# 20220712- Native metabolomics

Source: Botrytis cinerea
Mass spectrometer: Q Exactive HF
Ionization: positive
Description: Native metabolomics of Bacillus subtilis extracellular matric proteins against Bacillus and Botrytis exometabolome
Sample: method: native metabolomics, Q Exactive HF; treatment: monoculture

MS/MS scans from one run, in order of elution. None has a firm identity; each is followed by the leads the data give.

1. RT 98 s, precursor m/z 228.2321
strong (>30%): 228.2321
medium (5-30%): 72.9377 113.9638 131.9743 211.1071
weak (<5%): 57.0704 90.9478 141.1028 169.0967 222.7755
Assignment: Ion formula probably C14H30NO+. The call may need more than this one scan.

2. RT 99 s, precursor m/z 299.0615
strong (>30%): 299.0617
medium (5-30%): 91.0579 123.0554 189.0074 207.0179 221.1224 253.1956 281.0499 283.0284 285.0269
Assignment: No confident formula. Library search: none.

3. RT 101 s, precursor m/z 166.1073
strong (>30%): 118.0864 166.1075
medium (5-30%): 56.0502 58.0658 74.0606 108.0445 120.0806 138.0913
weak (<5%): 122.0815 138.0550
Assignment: [M+H]+ of C6H15NO4; best candidate, uncertain: 2-hydroxy-N,N-bis(2-hydroxyethyl)ethanamine oxide, [O-][N+](CCO)(CCO)CCO. Likely class: Organonitrogen compounds.
Peaks:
  166.1075 C6H16NO4+ (precursor)
  122.0815 C4H12NO3+ (loss of C2H4O)
  118.0864 C5H12NO2+ (loss of CH4O2)
  74.0606 C3H8NO+ (loss of C3H8O3)
  58.0658 C3H8N+
  56.0502 C3H6N+
Candidates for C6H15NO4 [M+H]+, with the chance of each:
  2-hydroxy-N,N-bis(2-hydroxyethyl)ethanamine oxide, [O-][N+](CCO)(CCO)CCO, p=62%
  not listed, p=38%

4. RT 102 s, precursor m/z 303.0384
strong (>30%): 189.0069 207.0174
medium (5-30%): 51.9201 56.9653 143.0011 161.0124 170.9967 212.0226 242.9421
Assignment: Likely metal adduct ion.

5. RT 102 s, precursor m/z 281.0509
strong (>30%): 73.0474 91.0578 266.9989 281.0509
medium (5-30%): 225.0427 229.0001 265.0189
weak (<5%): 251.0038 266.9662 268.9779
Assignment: Likely siloxane background ion.

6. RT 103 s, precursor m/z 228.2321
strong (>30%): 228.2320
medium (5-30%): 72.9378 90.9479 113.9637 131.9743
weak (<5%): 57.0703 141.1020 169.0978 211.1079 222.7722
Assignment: Low-mass fragments fit 57.0703 C4H9+. No confident formula. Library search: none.

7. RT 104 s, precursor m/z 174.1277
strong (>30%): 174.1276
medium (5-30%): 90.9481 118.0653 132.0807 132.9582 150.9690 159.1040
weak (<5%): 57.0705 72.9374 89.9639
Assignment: [M+H]+ of C12H15N; best candidate, uncertain: 2,2,4-Trimethyl-1,2-dihydroquinoline, CC1=CC(C)(C)Nc2ccccc21.

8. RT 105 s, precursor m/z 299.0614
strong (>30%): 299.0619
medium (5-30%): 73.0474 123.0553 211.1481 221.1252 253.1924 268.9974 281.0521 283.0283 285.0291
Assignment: Precursor loses H2O to 281.0521. No confident formula. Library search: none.

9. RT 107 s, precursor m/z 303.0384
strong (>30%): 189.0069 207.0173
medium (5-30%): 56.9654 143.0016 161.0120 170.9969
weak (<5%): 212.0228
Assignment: Likely metal adduct ion.

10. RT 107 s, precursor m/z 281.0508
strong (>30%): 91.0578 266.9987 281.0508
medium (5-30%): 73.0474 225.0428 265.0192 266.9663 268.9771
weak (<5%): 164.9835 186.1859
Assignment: Likely siloxane background ion.

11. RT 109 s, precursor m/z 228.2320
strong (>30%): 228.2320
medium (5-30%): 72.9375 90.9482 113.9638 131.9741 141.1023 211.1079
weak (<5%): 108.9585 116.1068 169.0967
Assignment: Ion formula probably C14H30NO+. The call may need more than this one scan.

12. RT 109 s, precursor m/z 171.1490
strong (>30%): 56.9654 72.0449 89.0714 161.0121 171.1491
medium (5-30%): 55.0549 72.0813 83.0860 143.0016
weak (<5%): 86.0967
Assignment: [M+H]+ of C9H18N2O; best candidate, uncertain: 3-Cyclohexyl-1,1-dimethylurea, CN(C)C(=O)NC1CCCCC1.
Peaks:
  171.1491 C9H19N2O+ (precursor)
  89.0714 C3H9N2O+ (loss of C6H10)
  86.0967 C5H12N+ (loss of C4H7NO)
  83.0860 C6H11+ (loss of C3H8N2O)
  72.0813 C4H10N+ (loss of C5H9NO)
  72.0449 C3H6NO+ (loss of C6H13N)
  55.0549 C4H7+
Candidates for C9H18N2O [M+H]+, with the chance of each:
  3-Cyclohexyl-1,1-dimethylurea, CN(C)C(=O)NC1CCCCC1, p=62%
  not listed, p=38%

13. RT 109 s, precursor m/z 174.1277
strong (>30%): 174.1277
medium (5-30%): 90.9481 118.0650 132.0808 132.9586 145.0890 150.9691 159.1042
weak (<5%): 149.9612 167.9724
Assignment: [M+H]+ of C12H15N; best candidate, uncertain: 2,2,4-Trimethyl-1,2-dihydroquinoline, CC1=CC(C)(C)Nc2ccccc21.

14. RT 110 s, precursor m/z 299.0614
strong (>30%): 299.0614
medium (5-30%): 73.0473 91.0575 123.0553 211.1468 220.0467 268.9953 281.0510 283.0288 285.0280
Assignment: Likely metal adduct ion.

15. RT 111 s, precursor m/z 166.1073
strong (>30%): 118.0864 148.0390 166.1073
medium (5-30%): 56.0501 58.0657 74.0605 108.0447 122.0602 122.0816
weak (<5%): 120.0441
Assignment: [M+H]+ of C6H15NO4; best candidate, uncertain: 2-hydroxy-N,N-bis(2-hydroxyethyl)ethanamine oxide, [O-][N+](CCO)(CCO)CCO. Likely class: Organonitrogen compounds.
Peaks:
  166.1073 C6H16NO4+ (precursor)
  122.0816 C4H12NO3+ (loss of C2H4O)
  118.0864 C5H12NO2+ (loss of CH4O2)
  74.0605 C3H8NO+ (loss of C3H8O3)
  58.0657 C3H8N+
  56.0501 C3H6N+
Candidates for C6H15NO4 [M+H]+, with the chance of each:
  2-hydroxy-N,N-bis(2-hydroxyethyl)ethanamine oxide, [O-][N+](CCO)(CCO)CCO, p=60%
  not listed, p=40%

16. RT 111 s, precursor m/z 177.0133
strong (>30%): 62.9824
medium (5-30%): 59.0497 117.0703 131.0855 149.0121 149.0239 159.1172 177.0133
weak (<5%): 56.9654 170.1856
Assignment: No confident formula. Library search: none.

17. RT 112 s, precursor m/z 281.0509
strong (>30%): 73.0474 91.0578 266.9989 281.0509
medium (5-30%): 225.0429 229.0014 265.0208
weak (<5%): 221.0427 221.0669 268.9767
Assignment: Likely siloxane background ion.

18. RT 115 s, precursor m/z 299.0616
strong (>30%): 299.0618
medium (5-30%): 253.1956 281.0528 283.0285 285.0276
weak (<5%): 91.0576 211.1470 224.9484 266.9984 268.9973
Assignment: Likely metal adduct ion.

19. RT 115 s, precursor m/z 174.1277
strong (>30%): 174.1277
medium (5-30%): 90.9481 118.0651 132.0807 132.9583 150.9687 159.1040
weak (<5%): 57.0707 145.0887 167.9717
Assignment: [M+H]+ of C12H15N; best candidate, uncertain: 2,2,4-Trimethyl-1,2-dihydroquinoline, CC1=CC(C)(C)Nc2ccccc21.
Peaks:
  174.1277 C12H16N+ (precursor)
  159.1040 C11H13N+•
  145.0887 C10H11N+•
  132.0807 C9H10N+ (loss of C3H6)
  118.0651 C8H8N+ (loss of C4H8)
  57.0707 C4H9+
Candidates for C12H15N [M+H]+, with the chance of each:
  2,2,4-Trimethyl-1,2-dihydroquinoline, CC1=CC(C)(C)Nc2ccccc21, p=68%
  not listed, p=32%

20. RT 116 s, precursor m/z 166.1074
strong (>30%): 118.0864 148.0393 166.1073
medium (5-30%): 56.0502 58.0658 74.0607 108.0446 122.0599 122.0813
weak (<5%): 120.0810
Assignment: Ion formula probably C6H16NO4+. The call may need more than this one scan.
Peaks:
  166.1073 C6H16NO4+ (precursor)
  122.0813 C4H12NO3+ (loss of C2H4O)
  118.0864 C5H12NO2+ (loss of CH4O2)
  74.0607 C3H8NO+ (loss of C3H8O3)
  58.0658 C3H8N+
  56.0502 C3H6N+
Candidates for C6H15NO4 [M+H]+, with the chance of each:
  2-hydroxy-N,N-bis(2-hydroxyethyl)ethanamine oxide, [O-][N+](CCO)(CCO)CCO, p=44%
  not listed, p=56%

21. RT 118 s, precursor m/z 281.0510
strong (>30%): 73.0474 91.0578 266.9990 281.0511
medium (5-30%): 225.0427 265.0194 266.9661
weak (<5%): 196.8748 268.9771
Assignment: Likely siloxane background ion.

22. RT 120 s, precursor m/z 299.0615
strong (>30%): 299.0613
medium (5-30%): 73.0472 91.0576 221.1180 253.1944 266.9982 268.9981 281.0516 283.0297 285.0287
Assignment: Likely metal adduct ion.

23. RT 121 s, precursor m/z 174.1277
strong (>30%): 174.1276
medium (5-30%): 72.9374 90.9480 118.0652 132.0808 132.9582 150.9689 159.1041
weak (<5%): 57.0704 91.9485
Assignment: [M+H]+ of C12H15N; best candidate, uncertain: 2,2,4-Trimethyl-1,2-dihydroquinoline, CC1=CC(C)(C)Nc2ccccc21.

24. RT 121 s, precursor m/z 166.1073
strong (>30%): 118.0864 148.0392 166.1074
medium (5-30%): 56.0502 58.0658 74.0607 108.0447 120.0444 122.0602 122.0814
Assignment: [M+H]+ of C6H15NO4; best candidate, uncertain: 2-hydroxy-N,N-bis(2-hydroxyethyl)ethanamine oxide, [O-][N+](CCO)(CCO)CCO. Likely class: Organonitrogen compounds.
Peaks:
  166.1074 C6H16NO4+ (precursor)
  122.0814 C4H12NO3+ (loss of C2H4O)
  118.0864 C5H12NO2+ (loss of CH4O2)
  74.0607 C3H8NO+ (loss of C3H8O3)
  58.0658 C3H8N+
  56.0502 C3H6N+
Candidates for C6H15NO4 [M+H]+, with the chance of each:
  2-hydroxy-N,N-bis(2-hydroxyethyl)ethanamine oxide, [O-][N+](CCO)(CCO)CCO, p=59%
  not listed, p=41%

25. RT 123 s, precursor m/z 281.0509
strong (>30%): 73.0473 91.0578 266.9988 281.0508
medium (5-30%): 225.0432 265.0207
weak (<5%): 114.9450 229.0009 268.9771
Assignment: Likely siloxane background ion.

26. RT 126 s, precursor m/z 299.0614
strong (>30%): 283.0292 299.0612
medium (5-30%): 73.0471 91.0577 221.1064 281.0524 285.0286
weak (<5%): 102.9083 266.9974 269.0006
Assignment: Likely metal adduct ion.

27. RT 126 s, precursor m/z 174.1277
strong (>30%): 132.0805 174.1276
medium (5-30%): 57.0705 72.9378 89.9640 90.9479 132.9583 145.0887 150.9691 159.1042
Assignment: [M+H]+ of C12H15N; best candidate, uncertain: 2,2,4-Trimethyl-1,2-dihydroquinoline, CC1=CC(C)(C)Nc2ccccc21.

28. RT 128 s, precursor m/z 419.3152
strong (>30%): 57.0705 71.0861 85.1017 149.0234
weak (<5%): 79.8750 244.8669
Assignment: Low-mass fragments fit 85.1017 C6H13+, 71.0861 C5H11+. No confident formula. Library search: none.

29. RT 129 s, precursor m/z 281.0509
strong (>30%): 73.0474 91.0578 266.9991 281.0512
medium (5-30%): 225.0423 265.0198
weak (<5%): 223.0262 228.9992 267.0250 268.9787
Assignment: Likely siloxane background ion.

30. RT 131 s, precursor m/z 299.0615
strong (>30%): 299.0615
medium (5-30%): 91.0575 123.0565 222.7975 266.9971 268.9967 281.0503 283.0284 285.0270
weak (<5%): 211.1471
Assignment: Likely metal adduct ion.
